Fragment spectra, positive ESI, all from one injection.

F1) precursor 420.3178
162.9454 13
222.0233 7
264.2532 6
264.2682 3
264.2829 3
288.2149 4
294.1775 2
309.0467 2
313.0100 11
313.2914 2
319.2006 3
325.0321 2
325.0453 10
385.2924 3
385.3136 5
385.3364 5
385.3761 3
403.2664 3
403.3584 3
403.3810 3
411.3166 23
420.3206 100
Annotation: No confident match or formula. Eluted at 482 s.

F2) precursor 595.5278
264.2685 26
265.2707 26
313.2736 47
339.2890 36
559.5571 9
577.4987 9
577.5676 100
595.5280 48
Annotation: Tentative composition C37H71O5+. Some main peaks are unassigned, so the spectrum may be mixed. Eluted at 482 s.

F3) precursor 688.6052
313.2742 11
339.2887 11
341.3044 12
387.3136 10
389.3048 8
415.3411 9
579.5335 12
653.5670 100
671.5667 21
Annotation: Likely formula C40H78O7 ([M+NH4]+, ion C40H82NO7+). Class: Glycerolipids. Eluted at 482 s.
Peaks: 313.2742 = C19H37O3+; 339.2887 = C21H39O3+; 341.3044 = C21H41O3+; 387.3136 = C22H43O5+; 415.3411 = C24H47O5+; 579.5335 = C37H71O4+; 653.5670 = C40H77O6+ (H2O + NH3 lost)
Possible structures for C40H78O7 [M+NH4]+ (probability): CCCCCCCCCCCCCCCCCC(=O)OCC(COC(=O)CCCCCCCCCCCCCCC)OCC(O)CO: 0.11; CCCCCCCCCCCCCCCCCC(=O)OCC(CO)OC(CO)COC(=O)CCCCCCCCCCCCCCC: 0.03; something else: 0.86

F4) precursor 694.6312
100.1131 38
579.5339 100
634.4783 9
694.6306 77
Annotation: Tentative composition C43H84NO5+. Eluted at 483 s.
Peaks: 100.1131 = C6H14N+; 579.5339 = C37H71O4+; 694.6306 = C43H84NO5+ precursor

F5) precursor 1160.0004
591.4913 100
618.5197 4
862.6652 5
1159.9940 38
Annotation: Tentative composition C70H136NaO10+. Another ion of the same compound would help confirm this. Some main peaks are unassigned, so the spectrum may be mixed. Eluted at 483 s.

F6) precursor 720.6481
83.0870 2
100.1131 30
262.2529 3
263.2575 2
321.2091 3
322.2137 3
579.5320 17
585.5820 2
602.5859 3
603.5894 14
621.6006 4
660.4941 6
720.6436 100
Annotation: Formula candidates: C45H86NO5+ 0.59. If C45H86NO5+: assigned ions: 621.6006 C44H77O+, 603.5894 C44H75+, 602.5859 C40H76NO2+, 585.5820 C37H77O4+, 579.5320 C37H71O4+, 262.2529 C18H32N+. Eluted at 490 s.

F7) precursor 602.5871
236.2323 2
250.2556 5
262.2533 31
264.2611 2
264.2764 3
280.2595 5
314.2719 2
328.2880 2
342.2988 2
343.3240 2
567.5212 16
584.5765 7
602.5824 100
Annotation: A weak lead: Cer 40:2;O2, C40H77NO3, [M+H-H2O]+. A better scan would help confirm this. Eluted at 492 s.
Peaks: 262.2533 = C18H32N+; 584.5765 = C40H74NO+ (H2O lost); 602.5824 = C40H76NO2+ precursor

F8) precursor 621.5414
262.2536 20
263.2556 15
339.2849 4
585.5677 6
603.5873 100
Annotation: Tentative composition C39H73O5+. Some main peaks are unassigned, so the spectrum may be mixed. Eluted at 492 s.

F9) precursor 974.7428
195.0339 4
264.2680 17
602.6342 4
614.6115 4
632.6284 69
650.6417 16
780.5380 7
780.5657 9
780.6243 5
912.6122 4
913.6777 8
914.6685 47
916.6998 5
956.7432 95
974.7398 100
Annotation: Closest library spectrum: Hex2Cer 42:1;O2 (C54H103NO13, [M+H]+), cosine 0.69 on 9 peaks; too weak to name it. Neutral losses: C12H20O10 to 650.6417. Eluted at 494 s.

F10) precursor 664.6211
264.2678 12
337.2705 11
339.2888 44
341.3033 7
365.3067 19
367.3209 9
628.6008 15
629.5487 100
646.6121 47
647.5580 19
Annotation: Tentative composition C42H82NO4+. Eluted at 498 s.
Peaks: 264.2678 = C18H34N+; 339.2888 = C21H39O3+; 341.3033 = C21H41O3+; 365.3067 = C23H41O3+; 367.3209 = C23H43O3+; 628.6008 = C42H78NO2+ (2 H2O lost); 646.6121 = C42H80NO3+ (H2O lost)

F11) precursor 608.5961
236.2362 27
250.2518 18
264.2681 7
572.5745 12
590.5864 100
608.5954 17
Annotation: A weak lead: Cer 39:1;O2, C39H77NO3, [M+H]+. Eluted at 499 s.
Peaks: 236.2362 = C16H30N+; 250.2518 = C17H32N+; 264.2681 = C18H34N+; 572.5745 = C39H74NO+ (2 H2O lost); 590.5864 = C39H76NO2+ (H2O lost); 608.5954 = C39H78NO3+ precursor

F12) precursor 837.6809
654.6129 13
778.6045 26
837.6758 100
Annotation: Likely the lipid SM 42:1;O2 (C47H95N2O6P, [M+Na]+). Eluted at 500 s.
Peaks: 778.6045 = C44H86NNaO6P+ (C3H9N lost); 837.6758 = C47H95N2NaO6P+ precursor

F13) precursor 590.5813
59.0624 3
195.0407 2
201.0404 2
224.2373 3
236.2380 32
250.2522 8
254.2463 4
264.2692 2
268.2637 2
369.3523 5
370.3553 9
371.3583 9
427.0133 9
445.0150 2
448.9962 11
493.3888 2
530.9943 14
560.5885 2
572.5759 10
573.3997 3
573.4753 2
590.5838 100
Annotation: Tentative composition C39H76NO2+. A better scan would help confirm this. Eluted at 503 s.

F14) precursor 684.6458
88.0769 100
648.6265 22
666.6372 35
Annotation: Likely the lipid Cer 42:0;O4 (C42H85NO5, [M+H]+). Eluted at 508 s.
Peaks: 88.0769 = C4H10NO+; 648.6265 = C42H82NO3+ (2 H2O lost); 666.6372 = C42H84NO4+ (H2O lost)

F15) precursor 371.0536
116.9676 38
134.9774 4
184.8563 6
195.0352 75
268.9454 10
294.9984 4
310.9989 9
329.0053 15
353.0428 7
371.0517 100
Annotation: Reads as metal adduct ion. Eluted at 510 s.

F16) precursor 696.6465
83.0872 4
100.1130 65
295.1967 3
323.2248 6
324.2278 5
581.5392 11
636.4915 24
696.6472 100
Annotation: Tentative composition C43H86NO5+. Eluted at 511 s.
Peaks: 100.1130 = C6H14N+; 696.6472 = C43H86NO5+ precursor
Possible structures for C43H85NO5 [M+H]+ (probability): CC(C)CCC(COC(=O)CCCCCCCC(CCCCCCCC(=O)OCC(CCC(C)C)C(C)C)OCCCCN(C)C)C(C)C: 0.12; CCCCCCCCCCCCCCCCCC(=O)OCC(COCCN(CC)CC)OC(=O)CCCCCCCCCCCCCCC (in silico): 0.04; something else: 0.84

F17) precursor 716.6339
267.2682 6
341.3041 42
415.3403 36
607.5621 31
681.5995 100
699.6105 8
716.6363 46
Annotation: Tentatively CCCCCCCCCCCCCCCCCC(=O)OCC(O)COCC(CO)OC(=O)CCCCCCCCCCCCCCCCC or a related isomer (C42H82O7, [M+NH4]+). Class: Glycerolipids. Eluted at 511 s.
Peaks: 267.2682 = C18H35O+; 341.3041 = C21H41O3+; 415.3403 = C24H47O5+; 607.5621 = C39H75O4+; 681.5995 = C42H81O6+ (H2O + NH3 lost); 699.6105 = C42H83O7+ (NH3 lost); 716.6363 = C42H86NO7+ precursor
Possible structures for C42H82O7 [M+NH4]+ (probability): CCCCCCCCCCCCCCCCCC(=O)OCC(O)COCC(O)COC(=O)CCCCCCCCCCCCCCCCC: 0.12; CCCCCCCCCCCCCCCCCC(=O)OCC(COCC(O)CO)OC(=O)CCCCCCCCCCCCCCCCC: 0.07; CCCCCCCCCCCCCCCCCC(=O)OC(CO)COCC(CO)OC(=O)CCCCCCCCCCCCCCCCC: 0.06; CCCCCCCCCCCCCCCCCC(=O)OCC(O)COCC(CO)OC(=O)CCCCCCCCCCCCCCCCC: 0.04; CCCCCCCCCCCCCCCCCC(=O)OCC(COC(=O)CCCCCCCCCCCCCCCCC)OCC(O)CO (in silico): 0.03; something else: 0.68

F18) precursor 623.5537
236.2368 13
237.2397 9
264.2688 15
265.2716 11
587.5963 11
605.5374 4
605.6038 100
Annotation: Tentative composition C39H75O5+. A better scan would help confirm this. Some main peaks are unassigned, so the spectrum may be mixed. Eluted at 515 s.

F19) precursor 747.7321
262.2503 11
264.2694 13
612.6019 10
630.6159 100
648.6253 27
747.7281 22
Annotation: A weak lead: Cer 48:3;O2, C48H91NO3, [M+NH4]+. Eluted at 516 s.
Peaks: 264.2694 = C18H34N+; 630.6159 = C42H80NO2+; 648.6253 = C42H82NO3+ (C6H13N lost); 747.7281 = C48H95N2O3+ precursor

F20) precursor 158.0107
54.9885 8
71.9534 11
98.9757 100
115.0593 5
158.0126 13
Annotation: Reads as inorganic or metal-containing ion. Eluted at 520 s.

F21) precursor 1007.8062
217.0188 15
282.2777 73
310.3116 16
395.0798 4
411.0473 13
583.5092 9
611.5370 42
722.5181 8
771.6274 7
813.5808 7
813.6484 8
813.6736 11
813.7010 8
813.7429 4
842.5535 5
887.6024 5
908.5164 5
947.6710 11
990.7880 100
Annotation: Tentative composition C59H112N2O8P+. Eluted at 522 s.
Peaks: 282.2777 = C18H36NO+; 310.3116 = C20H40NO+; 722.5181 = C41H73NO7P+; 813.6484 = C46H90N2O7P+; 990.7880 = C59H109NO8P+ (NH3 lost)
Possible structures for C59H108NO8P [M+NH4]+ (probability): CCCCCC=CCC=CCC=CCC=CCCCC(=O)OC(COC=CCCCCCCCCCCCCCCCC)COP(=O)(O)OCCNC(=O)CCCCCCCCCCCCCCC: 0.27; CCC=CCC=CCC=CCC=CCC=CCCCCCCCCCCCCCCCCCCCCCC(=O)OCC(O)COP(=O)(O)OCCNC(=O)CCCCCCCCCCCCCCC: 0.07; something else: 0.66

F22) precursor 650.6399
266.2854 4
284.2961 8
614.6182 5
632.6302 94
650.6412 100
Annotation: A weak lead: Cer 42:1;O2, C42H83NO3, [M+H]+. Eluted at 523 s.
Peaks: 266.2854 = C18H36N+; 284.2961 = C18H38NO+; 632.6302 = C42H82NO2+ (H2O lost); 650.6412 = C42H84NO3+ precursor

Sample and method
Organism or sample type: Homo sapiens
Run details: material: fasted plasma; method: positive mode QTOF; clinical group: healthy control
Study: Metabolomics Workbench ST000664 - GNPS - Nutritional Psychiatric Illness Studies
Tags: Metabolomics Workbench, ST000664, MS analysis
